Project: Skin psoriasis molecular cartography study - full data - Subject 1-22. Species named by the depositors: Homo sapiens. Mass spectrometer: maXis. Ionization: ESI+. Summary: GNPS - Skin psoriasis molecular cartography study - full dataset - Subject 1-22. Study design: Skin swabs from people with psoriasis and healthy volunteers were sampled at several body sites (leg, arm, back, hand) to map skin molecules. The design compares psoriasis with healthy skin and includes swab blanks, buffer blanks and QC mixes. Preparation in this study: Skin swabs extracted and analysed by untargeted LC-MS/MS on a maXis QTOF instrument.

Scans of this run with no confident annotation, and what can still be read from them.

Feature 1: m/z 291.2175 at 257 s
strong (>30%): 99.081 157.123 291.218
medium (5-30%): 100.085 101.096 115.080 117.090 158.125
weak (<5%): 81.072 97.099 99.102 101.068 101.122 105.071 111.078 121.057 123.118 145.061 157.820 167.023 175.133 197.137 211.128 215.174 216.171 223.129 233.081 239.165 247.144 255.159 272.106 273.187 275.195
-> C15H31O5+; most likely C15H30O5 as [M+H]+. No structure assigned.
Ranked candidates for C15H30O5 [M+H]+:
  C=CCOCC(C)OCC(C)OCC(C)OCC(C)O (30%)
  C=CCOCC(CC)(CO)COCC(CC)(CO)CO (10%)
  2-[2-[2-(2-prop-2-enoxypropoxy)propoxy]propoxy]propan-1-ol, C=CCOC(C)COC(C)COC(C)COC(C)CO (6%)
  none of these (54%)
Annotated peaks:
  291.218 C15H31O5+ precursor
  175.133 C9H19O3+ (C6H12O2 lost)
  157.123 C9H17O2+ (C6H14O3 lost)
  117.090 C6H13O2+ (C9H18O3 lost)
  101.096 C6H13O+ (C9H18O4 lost)
  99.081 C6H11O+ (C9H20O4 lost)

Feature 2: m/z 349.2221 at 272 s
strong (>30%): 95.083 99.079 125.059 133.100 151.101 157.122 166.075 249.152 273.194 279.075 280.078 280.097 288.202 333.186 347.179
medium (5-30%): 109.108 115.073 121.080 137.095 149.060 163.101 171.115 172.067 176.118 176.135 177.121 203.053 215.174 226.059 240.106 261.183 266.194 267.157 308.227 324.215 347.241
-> Best ion formula, uncertain: C17H33O7+. This ion alone may not settle the call. Much of the strong signal is not assigned to this ion.

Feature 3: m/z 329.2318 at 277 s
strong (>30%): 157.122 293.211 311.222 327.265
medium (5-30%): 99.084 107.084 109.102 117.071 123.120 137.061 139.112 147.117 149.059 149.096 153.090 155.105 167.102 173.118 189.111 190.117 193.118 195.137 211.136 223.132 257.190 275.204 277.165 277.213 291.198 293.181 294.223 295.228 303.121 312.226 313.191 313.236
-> Ion formula C18H33O5+; adduct and structure open.
Annotated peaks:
  311.222 C18H31O4+ (H2O lost)
  293.211 C18H29O3+ (2 H2O lost)
  257.190 C18H25O+ (H8O4 lost)
  195.137 C12H19O2+ (C6H14O3 lost)
  189.111 C9H17O4+ (C9H16O lost)
  173.118 C9H17O3+ (C9H16O2 lost)
  157.122 C9H17O2+ (C9H16O3 lost)
  153.090 C9H13O2+ (C9H20O3 lost)
  149.096 C10H13O+ (C8H20O4 lost)
  149.059 C9H9O2+ (C9H24O3 lost)
  147.117 C11H15+ (C7H18O5 lost)
  139.112 C9H15O+ (C9H18O4 lost)
  137.061 C8H9O2+ (C10H24O3 lost)
  109.102 C8H13+
  107.084 C8H11+

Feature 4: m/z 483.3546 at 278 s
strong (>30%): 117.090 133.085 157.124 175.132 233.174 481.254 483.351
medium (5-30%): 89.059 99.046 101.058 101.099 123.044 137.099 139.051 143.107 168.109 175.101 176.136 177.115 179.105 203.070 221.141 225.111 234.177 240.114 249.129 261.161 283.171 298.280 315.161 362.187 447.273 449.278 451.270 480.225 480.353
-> [M+H]+ of C24H50O9, probably PPG (8), CC(O)COC(C)COC(C)COC(C)COC(C)COC(C)COC(C)COC(C)CO.

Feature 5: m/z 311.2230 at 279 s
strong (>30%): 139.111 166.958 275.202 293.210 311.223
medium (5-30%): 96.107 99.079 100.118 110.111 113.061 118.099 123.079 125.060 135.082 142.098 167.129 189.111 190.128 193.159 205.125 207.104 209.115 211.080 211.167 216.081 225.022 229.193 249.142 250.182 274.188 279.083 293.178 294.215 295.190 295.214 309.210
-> Best ion formula, uncertain: C18H31O4+.

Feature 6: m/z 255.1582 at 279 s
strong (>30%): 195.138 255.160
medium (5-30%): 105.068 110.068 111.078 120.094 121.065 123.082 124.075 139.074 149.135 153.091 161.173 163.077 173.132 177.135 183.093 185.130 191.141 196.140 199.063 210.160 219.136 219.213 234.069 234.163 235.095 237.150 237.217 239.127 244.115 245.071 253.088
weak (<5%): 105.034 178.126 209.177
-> Best ion formula, uncertain: C14H23O4+.
Annotated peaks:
  255.160 C14H23O4+ precursor
  239.127 C13H19O4+ (CH4 lost)
  237.150 C14H21O3+ (H2O lost)
  219.136 C14H19O2+ (2 H2O lost)
  195.138 C12H19O2+ (C2H4O2 lost)
  173.132 C13H17+ (CH6O4 lost)
  153.091 C9H13O2+ (C5H10O2 lost)
  121.065 C8H9O+ (C6H14O3 lost)
  105.034 C7H5O+ (C7H18O3 lost)

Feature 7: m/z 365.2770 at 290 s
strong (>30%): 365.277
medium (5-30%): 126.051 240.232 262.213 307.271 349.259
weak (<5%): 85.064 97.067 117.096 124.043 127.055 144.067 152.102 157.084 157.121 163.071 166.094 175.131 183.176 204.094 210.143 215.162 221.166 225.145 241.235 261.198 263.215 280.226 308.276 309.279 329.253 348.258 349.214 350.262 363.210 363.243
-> [M+Na]+ of C19H38N2O3; probably Lauramidopropyl betaine, CCCCCCCCCCCC(=O)NCCC[N+](C)(C)CC(=O)[O-] or a near isomer. A better scan would help confirm this.
Ranked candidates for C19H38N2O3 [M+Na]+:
  Lauramidopropyl betaine, CCCCCCCCCCCC(=O)NCCC[N+](C)(C)CC(=O)[O-] (80%)
  none of these (20%)
Annotated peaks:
  365.277 C19H38N2NaO3+ precursor
  307.271 C17H36N2NaO+ (C2H2O2 lost)
  262.213 C15H29NNaO+ (C4H9NO2 lost)
  240.232 C15H30NO+ (C4H8NNaO2 lost)

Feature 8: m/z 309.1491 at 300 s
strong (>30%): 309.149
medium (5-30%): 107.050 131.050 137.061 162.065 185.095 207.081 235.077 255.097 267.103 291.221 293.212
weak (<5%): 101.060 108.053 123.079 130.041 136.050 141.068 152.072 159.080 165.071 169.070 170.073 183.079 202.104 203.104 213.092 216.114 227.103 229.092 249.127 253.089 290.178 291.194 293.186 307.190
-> Best ion formula, uncertain: C20H21O3+.

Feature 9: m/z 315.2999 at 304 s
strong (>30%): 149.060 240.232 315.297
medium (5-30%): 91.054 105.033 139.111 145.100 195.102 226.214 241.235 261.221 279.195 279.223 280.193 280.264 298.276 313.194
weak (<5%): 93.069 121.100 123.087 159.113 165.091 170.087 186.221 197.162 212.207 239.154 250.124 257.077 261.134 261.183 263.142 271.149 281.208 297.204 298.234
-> Ranked ion formulas (unconfirmed): C18H39N2O2+ (51% of fragment height). If right, neutral C18H38N2O2, [M+H]+. Assuming C18H39N2O2+: assigned ions: 280.264 C18H34NO+, 240.232 C15H30NO+, 159.113 C7H15N2O2+, 145.100 C11H13+, 139.111 C9H15O+, 91.054 C7H7+.

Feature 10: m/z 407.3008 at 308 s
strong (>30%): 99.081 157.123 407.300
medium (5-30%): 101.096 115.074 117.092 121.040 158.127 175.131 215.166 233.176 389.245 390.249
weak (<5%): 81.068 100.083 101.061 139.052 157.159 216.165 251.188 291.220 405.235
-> Best ion formula, uncertain: C21H43O7+. A better scan would help confirm this.
Ranked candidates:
  PPG (7), CC(O)COC(C)COC(C)COC(C)COC(C)COC(C)COC(C)CO as [M+H-H2O]+ (22%)
  C=CCOCC(C)OCC(C)OCC(C)OCC(C)OCC(C)OCC(C)O as [M+H]+ (13%)
  CCC(C)(C)C(=O)OCC(C)OCC(C)OCC(C)OCC(C)OCC(C)O as [M+H]+ (4%)
  none of these (61%)
Annotated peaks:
  407.300 C21H43O7+ precursor
  233.176 C12H25O4+ (C9H18O3 lost)
  175.131 C9H19O3+
  157.123 C9H17O2+
  117.092 C6H13O2+
  101.096 C6H13O+
  99.081 C6H11O+

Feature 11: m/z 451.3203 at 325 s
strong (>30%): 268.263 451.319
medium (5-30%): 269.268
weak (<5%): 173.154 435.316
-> [M+H]+ of C22H46N2O5S; a weak lead is CCCCCCCCCCCCCC(=O)NCCC[N+](C)(C)CC(O)CS(=O)(=O)[O-] or something close to it.
Ranked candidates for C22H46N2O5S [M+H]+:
  CCCCCCCCCCCCCC(=O)NCCC[N+](C)(C)CC(O)CS(=O)(=O)[O-] (68%)
  none of these (32%)
Annotated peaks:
  451.319 C22H47N2O5S+ precursor
  268.263 C17H34NO+ (C5H13NO4S lost)

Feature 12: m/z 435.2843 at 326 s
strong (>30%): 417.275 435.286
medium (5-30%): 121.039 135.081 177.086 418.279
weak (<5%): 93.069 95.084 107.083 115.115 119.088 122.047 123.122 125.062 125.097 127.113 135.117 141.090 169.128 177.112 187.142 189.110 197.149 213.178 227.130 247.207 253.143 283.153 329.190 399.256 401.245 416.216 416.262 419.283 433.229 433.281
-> Best ion formula, uncertain: C24H39N2O5+.
Annotated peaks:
  417.275 C24H37N2O4+ (H2O lost)
  401.245 C23H33N2O4+ (CH6O lost)
  283.153 C15H23O5+ (C9H16N2 lost)
  253.143 C14H21O4+ (C10H18N2O lost)
  177.086 C6H13N2O4+
  141.090 C8H13O2+
  135.117 C10H15+
  135.081 C9H11O+
  127.113 C8H15O+
  125.097 C8H13O+
  121.039 C6H5N2O+
  93.069 C7H9+

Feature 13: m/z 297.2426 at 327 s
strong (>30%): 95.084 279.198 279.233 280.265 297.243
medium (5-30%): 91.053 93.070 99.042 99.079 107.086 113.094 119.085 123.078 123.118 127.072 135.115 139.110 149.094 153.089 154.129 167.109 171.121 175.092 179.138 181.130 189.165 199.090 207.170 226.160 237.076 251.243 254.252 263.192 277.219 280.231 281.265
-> Ion formula C18H33O3+; adduct and structure open. Much of the strong signal is not assigned to this ion.

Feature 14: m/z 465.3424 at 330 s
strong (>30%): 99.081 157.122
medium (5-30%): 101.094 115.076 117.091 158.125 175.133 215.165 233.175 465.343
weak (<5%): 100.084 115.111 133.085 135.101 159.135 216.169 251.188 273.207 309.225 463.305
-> C24H49O8+; most likely C24H48O8 as [M+H]+. No structure assigned.
Ranked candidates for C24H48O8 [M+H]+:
  C=CCOCC(C)OCC(C)OCC(C)OCC(C)OCC(C)OCC(C)OCC(C)O (in silico) (16%)
  CCC(C)(C)C(=O)OCC(C)OCC(C)OCC(C)OCC(C)OCC(C)OCC(C)O (3%)
  none of these (81%)
Annotated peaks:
  465.343 C24H49O8+ precursor
  273.207 C15H29O4+ (C9H20O4 lost)
  233.175 C12H25O4+
  215.165 C12H23O3+
  175.133 C9H19O3+
  157.122 C9H17O2+
  117.091 C6H13O2+
  115.076 C6H11O2+
  99.081 C6H11O+

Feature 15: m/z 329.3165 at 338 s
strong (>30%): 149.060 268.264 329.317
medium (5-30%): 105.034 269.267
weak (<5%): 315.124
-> Best ion formula, uncertain: C19H41N2O2+.

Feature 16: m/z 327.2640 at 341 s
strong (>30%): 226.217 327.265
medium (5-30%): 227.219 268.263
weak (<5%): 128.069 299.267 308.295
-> C18H35N2O3+; most likely C18H34N2O3 as [M+H]+. No structure assigned.
Annotated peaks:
  327.265 C18H35N2O3+ precursor
  268.263 C17H34NO+ (CHNO2 lost)
  226.217 C14H28NO+ (C4H7NO2 lost)
